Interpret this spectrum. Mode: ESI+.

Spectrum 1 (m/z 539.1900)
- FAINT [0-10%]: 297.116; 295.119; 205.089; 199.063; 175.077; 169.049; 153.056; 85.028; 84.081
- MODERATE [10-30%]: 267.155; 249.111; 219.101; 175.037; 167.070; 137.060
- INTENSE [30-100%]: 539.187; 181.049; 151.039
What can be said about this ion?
Ion formula probably C27H32NaO10+. Another ion of the same compound would help confirm this. Retention time: 2.2 min.
Annotated peaks: 85.028 C4H5O2+ | 137.060 C8H9O2+ | 151.039 C8H7O3+ | 167.070 C9H11O3+ | 169.049 C8H9O4+ | 175.037 C8H8NaO3+ | 181.049 C9H9O4+ | 267.155 C13H24NaO4+ | 295.119 C15H19O6+ | 297.116 C11H21O9+ | 539.187 C27H32NaO10+ (precursor)

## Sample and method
Organism or sample type: Homo sapiens
Mass spectrometer: Q Exactive
Preparation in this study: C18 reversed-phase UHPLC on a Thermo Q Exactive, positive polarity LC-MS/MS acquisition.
Material: feces
Method: C18 RP-UHPLC, positive mode, Q Exactive
Data set: ONR HumanStudy
Keywords: Sleep
